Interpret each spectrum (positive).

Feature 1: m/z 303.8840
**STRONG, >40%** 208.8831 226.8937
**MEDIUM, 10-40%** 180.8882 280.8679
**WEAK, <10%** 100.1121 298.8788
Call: Likely inorganic or metal-containing ion. Confidence 0.80. tR 32 s.

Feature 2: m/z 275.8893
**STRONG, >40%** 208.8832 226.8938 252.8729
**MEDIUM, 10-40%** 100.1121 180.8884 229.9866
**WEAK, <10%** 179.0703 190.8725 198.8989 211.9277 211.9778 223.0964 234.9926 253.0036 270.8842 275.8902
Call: Likely inorganic or metal-containing ion. Confidence 0.80. tR 33 s.

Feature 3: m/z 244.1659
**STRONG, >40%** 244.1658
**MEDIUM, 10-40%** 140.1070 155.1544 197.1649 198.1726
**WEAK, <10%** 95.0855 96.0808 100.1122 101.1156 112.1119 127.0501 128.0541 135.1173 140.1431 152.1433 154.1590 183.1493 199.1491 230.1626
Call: Small ions: 155.1544 C9H19N2+, 154.1590 C10H20N+, 152.1433 C10H18N+, 140.1431 C9H18N+, 135.1173 C10H15+, 127.0501 C5H7N2O2+, 112.1119 C7H14N+, 100.1122 C6H14N+, 96.0808 C6H10N+, 95.0855 C7H11+. Ranked ion formulas (unconfirmed): C11H22N3O3+ (score 0.18, explains 89%). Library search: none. tR 33 s.

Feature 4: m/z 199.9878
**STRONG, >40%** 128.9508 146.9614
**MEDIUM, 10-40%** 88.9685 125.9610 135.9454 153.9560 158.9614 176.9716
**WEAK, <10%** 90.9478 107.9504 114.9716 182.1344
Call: Likely inorganic or metal-containing ion. Confidence 0.80. tR 34 s.

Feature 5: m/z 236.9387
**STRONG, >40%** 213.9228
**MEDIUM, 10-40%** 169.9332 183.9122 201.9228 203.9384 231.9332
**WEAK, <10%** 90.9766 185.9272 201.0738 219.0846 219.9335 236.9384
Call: Likely inorganic or metal-containing ion. Confidence 0.80. tR 35 s.

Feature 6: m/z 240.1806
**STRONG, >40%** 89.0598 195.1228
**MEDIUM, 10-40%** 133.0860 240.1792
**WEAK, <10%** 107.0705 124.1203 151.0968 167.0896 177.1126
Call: Likely 3,6,9,12-Tetraoxatetradecan-1-ol, CCOCCOCCOCCOCCO (C10H22O5, [M+NH4]+). Confidence 0.72. tR 38 s.
Fragment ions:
240.1792 precursor
195.1228 C8H19O5+ loss of C2H7N
177.1126 C8H17O4+ loss of C2H9NO
151.0968 C6H15O4+ loss of C4H11NO
107.0705 C4H11O3+ loss of C6H15NO2
89.0598 C4H9O2+ loss of C6H17NO3
Chance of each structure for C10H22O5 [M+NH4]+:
3,6,9,12-Tetraoxatetradecan-1-ol, CCOCCOCCOCCOCCO: 72%
something else: 28%

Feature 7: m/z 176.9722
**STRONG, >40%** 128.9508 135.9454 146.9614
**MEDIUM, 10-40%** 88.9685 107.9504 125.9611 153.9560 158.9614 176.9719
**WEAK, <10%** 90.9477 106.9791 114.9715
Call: Likely inorganic or metal-containing ion. Confidence 0.80. tR 40 s.

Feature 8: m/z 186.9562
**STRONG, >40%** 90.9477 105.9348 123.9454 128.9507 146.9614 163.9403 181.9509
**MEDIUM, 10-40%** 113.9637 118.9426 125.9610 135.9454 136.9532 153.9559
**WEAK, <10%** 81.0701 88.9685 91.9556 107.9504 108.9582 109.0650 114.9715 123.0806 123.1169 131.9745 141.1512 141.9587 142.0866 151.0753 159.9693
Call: Likely inorganic or metal-containing ion. Confidence 0.80. tR 43 s.

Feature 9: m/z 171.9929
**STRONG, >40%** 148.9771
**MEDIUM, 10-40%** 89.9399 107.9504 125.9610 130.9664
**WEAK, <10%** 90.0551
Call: Likely inorganic or metal-containing ion. Confidence 0.80. tR 44 s.

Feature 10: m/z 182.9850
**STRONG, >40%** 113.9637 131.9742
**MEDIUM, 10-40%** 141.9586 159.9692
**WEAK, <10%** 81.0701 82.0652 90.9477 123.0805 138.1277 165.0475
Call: Likely inorganic or metal-containing ion. Confidence 0.80. tR 44 s.

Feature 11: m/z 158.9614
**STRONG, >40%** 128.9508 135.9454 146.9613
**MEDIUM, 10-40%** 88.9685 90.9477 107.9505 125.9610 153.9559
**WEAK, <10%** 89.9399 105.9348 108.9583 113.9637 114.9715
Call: Likely inorganic or metal-containing ion. Confidence 0.80. tR 48 s.

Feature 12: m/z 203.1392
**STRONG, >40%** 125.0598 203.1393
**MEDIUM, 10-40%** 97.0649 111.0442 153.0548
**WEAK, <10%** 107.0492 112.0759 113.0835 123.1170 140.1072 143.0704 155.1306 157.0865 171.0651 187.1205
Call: Ion formula probably C9H19N2O3+. This scan alone may not settle the call. Confidence 0.77. tR 78 s.
Fragment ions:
203.1393 precursor
157.0865 C8H13O3+ loss of CH6N2
143.0704 C7H11O3+ loss of C2H8N2
140.1072 C8H14NO+ loss of CH5NO2
125.0598 C7H9O2+ loss of C2H10N2O
112.0759 C6H10NO+ loss of C3H9NO2
111.0442 C6H7O2+ loss of C3H12N2O
97.0649 C6H9O+ loss of C3H10N2O2

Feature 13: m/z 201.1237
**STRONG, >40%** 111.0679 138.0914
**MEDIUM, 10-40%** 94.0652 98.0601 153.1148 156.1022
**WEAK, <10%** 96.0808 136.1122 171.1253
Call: Ion formula probably C9H17N2O3+. Confidence 0.84. tR 80 s.
Fragment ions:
156.1022 C8H14NO2+ loss of CH3NO
138.0914 C8H12NO+ loss of CH5NO2
98.0601 C5H8NO+ loss of C4H9NO2
94.0652 C6H8N+ loss of C3H9NO3

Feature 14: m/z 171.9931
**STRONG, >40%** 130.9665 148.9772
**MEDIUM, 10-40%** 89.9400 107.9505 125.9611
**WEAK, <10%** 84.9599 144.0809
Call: Likely inorganic or metal-containing ion. Confidence 0.80. tR 82 s.

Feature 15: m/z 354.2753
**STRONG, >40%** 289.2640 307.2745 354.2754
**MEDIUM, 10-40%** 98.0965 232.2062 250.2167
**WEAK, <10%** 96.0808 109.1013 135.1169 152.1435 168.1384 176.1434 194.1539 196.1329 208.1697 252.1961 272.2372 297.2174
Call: Likely formula C19H35N3O3 ([M+H]+, ion C19H36N3O3+). tR 84 s.

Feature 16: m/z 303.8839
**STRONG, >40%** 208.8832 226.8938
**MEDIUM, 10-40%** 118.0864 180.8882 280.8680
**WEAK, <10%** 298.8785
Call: Likely inorganic or metal-containing ion. Confidence 0.80. tR 91 s.

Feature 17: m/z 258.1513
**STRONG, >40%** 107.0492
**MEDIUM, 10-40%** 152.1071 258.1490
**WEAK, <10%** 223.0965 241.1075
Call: Likely formula C16H19NO2 ([M+H]+, ion C16H20NO2+). Confidence 0.72. tR 96 s.
Fragment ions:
258.1490 precursor
152.1071 C9H14NO+ loss of C7H6O
107.0492 C7H7O+ loss of C9H13NO

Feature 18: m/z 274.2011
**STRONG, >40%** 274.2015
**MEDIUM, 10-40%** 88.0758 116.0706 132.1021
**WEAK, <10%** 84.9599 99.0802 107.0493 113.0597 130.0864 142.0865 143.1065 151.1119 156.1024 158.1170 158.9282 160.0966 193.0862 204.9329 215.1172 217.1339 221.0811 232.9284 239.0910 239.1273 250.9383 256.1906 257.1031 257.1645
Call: Ion formula probably C14H28NO4+. Confidence 0.53. tR 104 s.
Fragment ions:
274.2015 precursor
256.1906 C14H26NO3+ loss of H2O
160.0966 C7H14NO3+ loss of C7H14O
158.1170 C8H16NO2+ loss of C6H12O2
156.1024 C8H14NO2+ loss of C6H14O2
143.1065 C8H15O2+ loss of C6H13NO2
142.0865 C7H12NO2+ loss of C7H16O2
132.1021 C6H14NO2+ loss of C8H14O2
130.0864 C6H12NO2+ loss of C8H16O2
116.0706 C5H10NO2+ loss of C9H18O2
113.0597 C6H9O2+ loss of C8H19NO2
107.0493 C7H7O+ loss of C7H21NO3
99.0802 C6H11O+ loss of C8H17NO3
88.0758 C4H10NO+ loss of C10H18O3

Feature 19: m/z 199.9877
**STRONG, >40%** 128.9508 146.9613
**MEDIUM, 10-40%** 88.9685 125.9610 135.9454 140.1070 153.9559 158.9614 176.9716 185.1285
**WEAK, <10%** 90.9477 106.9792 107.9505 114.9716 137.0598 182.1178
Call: Likely inorganic or metal-containing ion. Confidence 0.80. tR 112 s.

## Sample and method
Sample origin: Marinobacter
Acquired on: Q Exactive
Preparation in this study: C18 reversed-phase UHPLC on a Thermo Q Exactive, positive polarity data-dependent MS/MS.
Project: Bacterial inhibitory zone exp 20190118
